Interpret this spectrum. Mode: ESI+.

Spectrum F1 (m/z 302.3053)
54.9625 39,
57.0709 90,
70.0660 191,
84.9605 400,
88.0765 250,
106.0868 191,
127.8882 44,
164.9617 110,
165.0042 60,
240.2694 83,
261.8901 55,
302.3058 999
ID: Ion formula C18H40NO2+; adduct and structure open. (p = 0.99). RT 5.8 min. Collision energy 30.
Fragment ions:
  302.3058 C18H40NO2+ precursor
  240.2694 C16H34N+
  57.0709 C4H9+

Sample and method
Organism or sample type: Homo sapiens
Acquired on: Thermo Q Exactive Orbitrap
Strain: T24 bladder cancer cell line
Material: cultured cells
Method: positive mode, reversed phase
Time: 24 h
Sample: chromatography: Reversed phase; Acquity UPLC HSS T3 (150 x 2.1mm,1.8um); treatment: Hypoxia plus glucose restriction
Data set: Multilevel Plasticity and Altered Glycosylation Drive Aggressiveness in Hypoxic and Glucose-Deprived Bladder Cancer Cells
